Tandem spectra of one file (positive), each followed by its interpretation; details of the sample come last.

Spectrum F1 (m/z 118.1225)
strong (>30%): 58.0658 [C3H8N+] 59.0734
medium (5-30%): 44.0500 [C2H6N+] 45.0334 [C2H5O+] 70.0652 [C4H8N+] 72.0814 [C4H10N+] 100.1123 [C6H14N+] 118.1227 [C6H16NO+ precursor]
weak (<5%): 74.0964
Which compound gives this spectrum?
Likely N,N-Diethylethanolamine, CCN(CC)CCO (C6H15NO, [M+H]+). Likely class: Organonitrogen compounds. Observed at 2891 s.
Ranked candidates for C6H15NO [M+H]+: N,N-Diethylethanolamine, CCN(CC)CCO, p=80%; other, p=20%

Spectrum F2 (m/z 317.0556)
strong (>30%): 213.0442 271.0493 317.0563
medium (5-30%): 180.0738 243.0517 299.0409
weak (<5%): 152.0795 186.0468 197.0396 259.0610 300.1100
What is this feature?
Precursor loses CH2O2 to 271.0493. Ranked ion formulas (unconfirmed): C10H13N4O6S+ (score 0.16, explains 70%). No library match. Observed at 2895 s.

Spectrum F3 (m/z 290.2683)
strong (>30%): 242.2465 [C15H32NO+] 290.2678 [C16H36NO3+ precursor]
medium (5-30%): 56.0496 [C3H6N+] 57.0698 [C4H9+] 58.0661 [C3H8N+] 60.0449 [C2H6NO+] 70.0648 [C4H8N+] 74.0605 [C3H8NO+] 85.0993 88.0750 [C4H10NO+] 122.0816 [C4H12NO3+] 126.9790 173.9672 185.9959
Which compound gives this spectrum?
[M+H]+ of C16H35NO3; a weak lead is N,N-bis(2-hydroxyethyl)dodecan-1-amine oxide, CCCCCCCCCCCC[N+]([O-])(CCO)CCO or something close to it. Observed at 2896 s.
Ranked candidates for C16H35NO3 [M+H]+: N,N-bis(2-hydroxyethyl)dodecan-1-amine oxide, CCCCCCCCCCCC[N+]([O-])(CCO)CCO, p=64%; other, p=36%

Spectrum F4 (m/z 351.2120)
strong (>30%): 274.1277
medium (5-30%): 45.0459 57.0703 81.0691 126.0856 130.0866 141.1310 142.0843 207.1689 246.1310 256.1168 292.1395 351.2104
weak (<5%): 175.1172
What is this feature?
Low-mass fragments fit 57.0703 C4H9+. Ranked ion formulas (unconfirmed): C15H31N2O7+ (score 0.17, explains 63%). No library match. Observed at 2897 s.

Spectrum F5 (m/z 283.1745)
strong (>30%): 45.0343 [C2H5O+] 133.0836
medium (5-30%): 55.0538 [C4H7+] 85.1011 [C6H13+] 89.0591 [C4H9O2+] 96.0631 117.0681 163.1461 177.0887 238.1866
Best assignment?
[M+H]+ of C12H26O7; best candidate, uncertain: Hexaethylene glycol, OCCOCCOCCOCCOCCOCCO. Likely class: Organooxygen compounds. This scan alone may not settle the call. Observed at 2901 s.
Ranked candidates for C12H26O7 [M+H]+: Hexaethylene glycol, OCCOCCOCCOCCOCCOCCO, p=66%; other, p=34%

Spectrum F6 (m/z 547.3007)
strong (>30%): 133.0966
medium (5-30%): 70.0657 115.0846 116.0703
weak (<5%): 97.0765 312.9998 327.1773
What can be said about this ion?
Low-mass fragments fit 133.0966 C5H13N2O2+, 116.0703 C5H10NO2+, 70.0657 C4H8N+. No formula scored well. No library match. Observed at 2902 s.

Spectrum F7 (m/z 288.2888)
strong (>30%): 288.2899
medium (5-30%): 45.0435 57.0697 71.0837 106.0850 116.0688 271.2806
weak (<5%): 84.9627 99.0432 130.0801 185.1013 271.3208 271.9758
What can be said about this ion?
Ion formula probably C17H38NO2+. This scan alone may not settle the call. Observed at 2909 s.

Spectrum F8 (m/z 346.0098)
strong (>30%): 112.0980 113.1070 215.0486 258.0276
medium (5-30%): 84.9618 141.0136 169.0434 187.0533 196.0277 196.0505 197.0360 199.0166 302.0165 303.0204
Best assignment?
Low-mass fragments fit 113.1070 C6H13N2+. No formula scored well. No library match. Observed at 2915 s.

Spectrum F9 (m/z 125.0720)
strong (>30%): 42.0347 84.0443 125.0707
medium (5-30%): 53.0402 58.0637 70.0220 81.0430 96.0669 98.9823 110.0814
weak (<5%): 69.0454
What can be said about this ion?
Low-mass fragments fit 84.0443 C4H6NO+, 42.0347 C2H4N+. Often a marker: 84.0443 (glutamate or glutamine fragment); isomers are possible. No formula scored well. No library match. Observed at 2918 s.

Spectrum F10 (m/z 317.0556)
strong (>30%): 271.0501 [C12H10F3N2S+] 317.0548 [C13H12F3N2O2S+ precursor]
medium (5-30%): 169.0529 213.0435 214.0500 299.0441 [C13H10F3N2OS+]
weak (<5%): 156.0663 163.0847 164.8739 201.0467 243.0546 264.0941 270.9908 300.0511
Which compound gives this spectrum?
Ion formula probably C13H12F3N2O2S+. This scan alone may not settle the call. Observed at 2926 s.
Ranked candidates for C13H11F3N2O2S [M+H]+: CC(C(=O)O)c1ccc(Nc2nc(C(F)(F)F)cs2)cc1, p=22%; other, p=78%

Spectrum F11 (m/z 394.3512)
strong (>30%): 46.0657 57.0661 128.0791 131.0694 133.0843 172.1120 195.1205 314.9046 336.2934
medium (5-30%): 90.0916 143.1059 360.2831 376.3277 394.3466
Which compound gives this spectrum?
Low-mass fragments fit 172.1120 C12H14N+, 90.0916 C4H12NO+, 46.0657 C2H8N+. No formula scored well. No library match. Observed at 2930 s.

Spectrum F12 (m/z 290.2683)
strong (>30%): 242.2467 [C15H32NO+] 290.2684 [C16H36NO3+ precursor]
medium (5-30%): 56.0498 [C3H6N+] 57.0675 58.0658 [C3H8N+] 60.0440 [C2H6NO+] 71.0860 [C5H11+] 74.0603 [C3H8NO+] 86.0597 [C4H8NO+] 115.9775 122.0789 219.1688 243.2502 273.2035
What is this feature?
[M+H]+ of C16H35NO3; a weak lead is N,N-bis(2-hydroxyethyl)dodecan-1-amine oxide, CCCCCCCCCCCC[N+]([O-])(CCO)CCO or something close to it. Likely class: Organonitrogen compounds. Observed at 2931 s.
Ranked candidates for C16H35NO3 [M+H]+: N,N-bis(2-hydroxyethyl)dodecan-1-amine oxide, CCCCCCCCCCCC[N+]([O-])(CCO)CCO, p=29%; other, p=71%

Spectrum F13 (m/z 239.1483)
strong (>30%): 45.0339 [C2H5O+]
medium (5-30%): 46.0377 89.0597 [C4H9O2+] 133.0840 221.0656
weak (<5%): 43.0538 73.0374 121.1022
Annotation?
Likely pentaethylene glycol, OCCOCCOCCOCCOCCO or a close isomer (C10H22O6, [M+H]+). Likely class: Organooxygen compounds. Observed at 2932 s.
Ranked candidates for C10H22O6 [M+H]+: pentaethylene glycol, OCCOCCOCCOCCOCCO, p=37%; other, p=63%

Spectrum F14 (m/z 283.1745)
strong (>30%): 45.0340 [C2H5O+] 89.0602 [C4H9O2+]
medium (5-30%): 83.0842 90.9750 112.1107 133.0832 133.0990 147.0752 149.0900 198.1211 242.9929
weak (<5%): 45.0577 123.0740 165.0689
What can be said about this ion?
[M+H]+ of C12H26O7; best candidate, uncertain: Hexaethylene glycol, OCCOCCOCCOCCOCCOCCO. Likely class: Organooxygen compounds. This scan alone may not settle the call. Observed at 2934 s.
Ranked candidates for C12H26O7 [M+H]+: Hexaethylene glycol, OCCOCCOCCOCCOCCOCCO, p=66%; other, p=34%

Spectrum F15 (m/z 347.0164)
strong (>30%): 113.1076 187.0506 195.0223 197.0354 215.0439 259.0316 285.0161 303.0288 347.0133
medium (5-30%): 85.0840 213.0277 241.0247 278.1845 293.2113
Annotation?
Low-mass fragments fit 113.1076 C6H13N2+. No formula scored well. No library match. Observed at 2937 s.

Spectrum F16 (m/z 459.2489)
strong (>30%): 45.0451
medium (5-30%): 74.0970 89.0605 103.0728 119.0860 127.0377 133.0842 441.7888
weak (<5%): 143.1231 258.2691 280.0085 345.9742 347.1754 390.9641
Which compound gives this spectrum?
Low-mass fragments fit 119.0860 C9H11+, 89.0605 C4H9O2+, 74.0970 C4H12N+. No formula scored well. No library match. Observed at 2943 s.

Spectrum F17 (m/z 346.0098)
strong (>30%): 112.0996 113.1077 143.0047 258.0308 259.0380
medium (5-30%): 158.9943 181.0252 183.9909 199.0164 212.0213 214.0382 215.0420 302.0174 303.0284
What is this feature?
Low-mass fragments fit 113.1077 C6H13N2+. No formula scored well. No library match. Observed at 2946 s.

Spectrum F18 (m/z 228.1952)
strong (>30%): 43.0529 55.0543 [C4H7+] 82.0748 83.0859 [C6H11+] 85.0637 [C5H9O+] 97.0997 100.0328 119.0865 [C9H11+] 126.1286 [C8H16N+] 149.1325 [C11H17+]
medium (5-30%): 57.0689 [C4H9+] 99.0774 139.1285 210.1638
Best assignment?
Likely formula C13H25NO2 ([M+H]+, ion C13H26NO2+). Observed at 2948 s.

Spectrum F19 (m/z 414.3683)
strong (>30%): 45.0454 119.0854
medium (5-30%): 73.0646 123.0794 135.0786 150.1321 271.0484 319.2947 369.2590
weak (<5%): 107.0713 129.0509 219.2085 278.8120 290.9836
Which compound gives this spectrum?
Low-mass fragments fit 119.0854 C9H11+. Ranked ion formulas (unconfirmed): C23H48N3O3+ (score 0.42, explains 58%). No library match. Observed at 2948 s.

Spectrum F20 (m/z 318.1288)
strong (>30%): 57.0699 [C4H9+] 58.0663 [C3H8N+] 152.0822 [C7H10N3O+] 198.0867 [C8H12N3O3+] 222.0839 238.1189 [C11H16N3O3+] 254.1125 [C11H16N3O4+] 270.2833 272.0543 300.1228
medium (5-30%): 112.0833 176.0826 [C9H10N3O+] 180.0757 [C8H10N3O2+] 252.0984 [C11H14N3O4+]
What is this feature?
Likely formula C12H19N3O7 ([M+H]+, ion C12H20N3O7+). This scan alone may not settle the call. Observed at 2952 s.

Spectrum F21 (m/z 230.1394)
strong (>30%): 230.1398 [C12H16N5+ precursor]
medium (5-30%): 58.0658 [C3H8N+] 59.0608 [C2H7N2+] 82.0652 [C5H8N+] 107.0574 124.0870 [C6H10N3+] 177.1557
weak (<5%): 56.9423 85.1006 [C6H13+] 99.9826 125.1536 131.0578 148.0829 149.0787
What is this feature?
Ion formula C12H16N5+; adduct and structure open. Likely class: Diazines. This scan alone may not settle the call. Observed at 2953 s.

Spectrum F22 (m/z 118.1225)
strong (>30%): 58.0655 [C3H8N+] 59.0735
medium (5-30%): 44.0499 [C2H6N+] 45.0343 [C2H5O+] 72.0811 [C4H10N+] 74.0968 [C4H12N+] 100.1121 [C6H14N+] 118.1222 [C6H16NO+ precursor]
weak (<5%): 46.0660
What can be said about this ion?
Likely N,N-Diethylethanolamine, CCN(CC)CCO (C6H15NO, [M+H]+). Likely class: Organonitrogen compounds. Observed at 2954 s.
Ranked candidates for C6H15NO [M+H]+: N,N-Diethylethanolamine, CCN(CC)CCO, p=80%; other, p=20%

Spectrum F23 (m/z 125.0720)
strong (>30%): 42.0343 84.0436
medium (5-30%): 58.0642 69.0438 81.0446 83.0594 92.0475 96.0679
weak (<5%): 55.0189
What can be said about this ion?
Low-mass fragments fit 81.0446 C4H5N2+, 69.0438 C3H5N2+, 58.0642 C3H8N+, 42.0343 C2H4N+. No formula scored well. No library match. Observed at 2961 s.

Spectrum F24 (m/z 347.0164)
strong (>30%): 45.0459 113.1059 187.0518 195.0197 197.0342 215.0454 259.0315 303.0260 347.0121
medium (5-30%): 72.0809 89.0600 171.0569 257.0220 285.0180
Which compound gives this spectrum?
Precursor loses CO2 to 303.0260. Low-mass fragments fit 89.0600 C4H9O2+, 72.0809 C4H10N+. Often a marker: 89.0600 (polyethylene glycol unit); isomers are possible. No formula scored well. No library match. Observed at 2972 s.

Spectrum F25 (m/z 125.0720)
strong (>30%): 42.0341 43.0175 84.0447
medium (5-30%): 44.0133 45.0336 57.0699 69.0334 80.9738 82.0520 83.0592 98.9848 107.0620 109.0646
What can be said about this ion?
Low-mass fragments fit 84.0447 C4H6NO+, 57.0699 C4H9+, 45.0336 C2H5O+, 43.0175 C2H3O+, 42.0341 C2H4N+. Often a marker: 84.0447 (glutamate or glutamine fragment); isomers are possible. No formula scored well. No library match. Observed at 2986 s.

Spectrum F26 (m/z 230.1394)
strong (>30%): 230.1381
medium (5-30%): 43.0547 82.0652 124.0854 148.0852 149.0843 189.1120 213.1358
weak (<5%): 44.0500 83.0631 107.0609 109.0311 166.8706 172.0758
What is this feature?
Ion formula C12H16N5+; adduct and structure open. This scan alone may not settle the call. Observed at 2988 s.

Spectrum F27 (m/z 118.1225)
strong (>30%): 58.0657 [C3H8N+] 59.0736
medium (5-30%): 44.0503 [C2H6N+] 45.0338 [C2H5O+] 72.0812 [C4H10N+] 74.0965 [C4H12N+] 100.1125 [C6H14N+] 118.1223 [C6H16NO+ precursor]
weak (<5%): 46.0663 56.0490 70.0648 [C4H8N+]
Annotation?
Likely N,N-Diethylethanolamine, CCN(CC)CCO (C6H15NO, [M+H]+). Likely class: Organonitrogen compounds. Observed at 2989 s.
Ranked candidates for C6H15NO [M+H]+: N,N-Diethylethanolamine, CCN(CC)CCO, p=80%; other, p=20%

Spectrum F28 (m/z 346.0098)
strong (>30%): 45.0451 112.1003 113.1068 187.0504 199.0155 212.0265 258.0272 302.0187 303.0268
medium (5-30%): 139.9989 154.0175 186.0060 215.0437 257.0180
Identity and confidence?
Precursor loses CO2 to 302.0187. Low-mass fragments fit 113.1068 C6H13N2+. No formula scored well. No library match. Observed at 2990 s.

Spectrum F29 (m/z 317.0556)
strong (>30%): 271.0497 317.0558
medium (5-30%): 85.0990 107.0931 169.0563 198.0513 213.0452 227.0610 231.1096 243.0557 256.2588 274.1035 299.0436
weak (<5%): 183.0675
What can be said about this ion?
Precursor loses CH2O2 to 271.0497. Ranked ion formulas (unconfirmed): C10H13N4O6S+ (score 0.15, explains 66%). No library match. Observed at 2992 s.

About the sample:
Source: Homo sapiens
Mass spectrometer: 6545 Q-TOF LC/MS
Study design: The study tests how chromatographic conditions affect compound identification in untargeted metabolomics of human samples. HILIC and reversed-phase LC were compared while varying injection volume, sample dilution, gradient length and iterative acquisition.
This injection: dose: 20 uL injection
Data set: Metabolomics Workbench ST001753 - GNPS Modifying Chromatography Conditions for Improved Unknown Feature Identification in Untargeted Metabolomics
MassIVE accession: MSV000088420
